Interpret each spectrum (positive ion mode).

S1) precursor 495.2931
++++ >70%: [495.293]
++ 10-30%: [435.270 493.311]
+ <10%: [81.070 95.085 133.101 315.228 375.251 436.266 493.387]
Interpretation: Ion formula probably C25H44NaO8+. RT 4.9 min.

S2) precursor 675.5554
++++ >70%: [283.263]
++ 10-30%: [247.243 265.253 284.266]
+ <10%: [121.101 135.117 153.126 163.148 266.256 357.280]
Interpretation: Fragments with one fitting formula: 135.117 C10H15+, 121.101 C9H13+. RT 5.0 min.

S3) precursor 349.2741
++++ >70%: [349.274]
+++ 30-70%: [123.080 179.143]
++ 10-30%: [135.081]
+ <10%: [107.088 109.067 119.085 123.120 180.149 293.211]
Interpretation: Ion formula probably C22H37O3+. RT 5.0 min.
Candidates for C22H36O3 [M+H]+, with the chance of each: 12,15-Epoxy-13,14-dimethyleicosa-10,12,14-trienoic acid, CCCCCc1oc(C=CCCCCCCCCC(=O)O)c(C)c1C (39%); C=CCC1(C(C)C)CCC(C)(C(O)CC(=O)C(C)=CCCC(=C)C)O1 (3%); other (58%)

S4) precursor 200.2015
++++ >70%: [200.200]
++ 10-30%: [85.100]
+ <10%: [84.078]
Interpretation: The ion is C12H26NO+. This scan alone may not settle the call. RT 5.3 min.

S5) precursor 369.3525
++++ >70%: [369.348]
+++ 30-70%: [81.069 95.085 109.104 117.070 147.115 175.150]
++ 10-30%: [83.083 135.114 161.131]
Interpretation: Fragments with one fitting formula: 117.070 C9H9+. RT 5.3 min.

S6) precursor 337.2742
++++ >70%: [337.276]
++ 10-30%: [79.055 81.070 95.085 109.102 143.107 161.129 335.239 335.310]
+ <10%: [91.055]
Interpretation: Fragments with one fitting formula: 143.107 C8H15O2+, 95.085 C7H11+, 81.070 C6H9+, 79.055 C6H7+. RT 5.4 min.

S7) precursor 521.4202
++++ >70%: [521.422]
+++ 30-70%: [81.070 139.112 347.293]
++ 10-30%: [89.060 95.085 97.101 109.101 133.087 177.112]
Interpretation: Fragments: 347.293 C23H39O2+, 139.112 C9H15O+, 81.070 C6H9+. Ion formula probably C32H57O5+. RT 5.5 min.

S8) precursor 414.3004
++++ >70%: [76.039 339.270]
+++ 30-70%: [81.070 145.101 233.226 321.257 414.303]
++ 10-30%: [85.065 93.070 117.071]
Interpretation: Fragments with one fitting formula: 145.101 C11H13+, 93.070 C7H9+, 85.065 C5H9O+, 81.070 C6H9+, 76.039 C2H6NO2+. RT 5.5 min.

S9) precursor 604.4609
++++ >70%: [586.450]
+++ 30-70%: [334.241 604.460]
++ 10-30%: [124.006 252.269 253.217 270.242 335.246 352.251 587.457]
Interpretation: Fragment formulas: 586.450 C33H64NO5S+, 352.251 C17H38NO4S+, 334.241 C17H36NO3S+, 253.217 C16H29O2+. Ion C33H66NO6S+, likely [M+H]+ of C33H65NO6S; structure open. Class: Fatty Acyls. RT 5.6 min.

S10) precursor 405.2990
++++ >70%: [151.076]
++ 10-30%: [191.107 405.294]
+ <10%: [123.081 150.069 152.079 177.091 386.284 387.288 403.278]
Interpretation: Fragment formulas: 191.107 C12H15O2+, 177.091 C11H13O2+, 151.076 C9H11O2+, 123.081 C8H11O+. Tentatively 11'-Carboxy-gamma-chromanol, Cc1c(O)cc2c(c1C)OC(C)(CCCC(C)CCCC(C)CCC(=O)O)CC2 or a related isomer (C25H40O4, [M+H]+). RT 5.6 min.
Candidates for C25H40O4 [M+H]+, with the chance of each: 11'-Carboxy-gamma-chromanol, Cc1c(O)cc2c(c1C)OC(C)(CCCC(C)CCCC(C)CCC(=O)O)CC2 (68%); other (32%)

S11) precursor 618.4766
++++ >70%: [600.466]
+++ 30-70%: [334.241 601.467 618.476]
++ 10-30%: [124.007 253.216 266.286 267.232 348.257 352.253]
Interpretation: Mass differences fit H2O to 600.466. RT 5.8 min.

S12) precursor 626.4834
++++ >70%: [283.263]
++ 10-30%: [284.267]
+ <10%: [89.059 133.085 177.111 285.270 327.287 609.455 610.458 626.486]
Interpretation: Tentatively CCCCCCCCCCCCCCCC(=O)OCCOCCOCCOCCOCCOCCOCCOCCO or a related isomer (C32H64O10, [M+NH4]+). Class: Fatty Acyls. RT 5.8 min.
Candidates for C32H64O10 [M+NH4]+, with the chance of each: CCCCCCCCCCCCCCCC(=O)OCCOCCOCCOCCOCCOCCOCCOCCO (69%); other (31%)

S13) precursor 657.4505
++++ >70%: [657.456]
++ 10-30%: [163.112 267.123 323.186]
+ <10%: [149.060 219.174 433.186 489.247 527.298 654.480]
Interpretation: Fragments with one fitting formula: 163.112 C11H15O+. RT 6.0 min.

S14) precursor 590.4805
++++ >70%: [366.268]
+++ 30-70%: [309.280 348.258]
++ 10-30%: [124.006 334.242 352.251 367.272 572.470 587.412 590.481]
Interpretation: Ion C33H68NO5S+, likely [M+H]+ of C33H67NO5S; structure open. Class: Fatty Acyls. RT 6.0 min.
Candidates for C33H67NO5S [M+H]+, with the chance of each: 2-(hexadecanoylamino)-3-hydroxyheptadecane-1-sulfonic acid, CCCCCCCCCCCCCCCC(=O)NC(CS(=O)(=O)O)C(O)CCCCCCCCCCCCCC (18%); other (82%)

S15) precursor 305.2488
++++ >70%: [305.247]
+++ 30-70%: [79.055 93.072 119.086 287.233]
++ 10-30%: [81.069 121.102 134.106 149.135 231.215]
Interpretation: Fragments: 119.086 C9H11+, 79.055 C6H7+. Ion formula probably C20H33O2+. RT 6.0 min.

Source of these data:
Source: Homo sapiens
Acquired on: maXis
Material: feces (swab extract)
Extract: 90% ethanol-water
Project: AMG Veg 500 09222016
Accession: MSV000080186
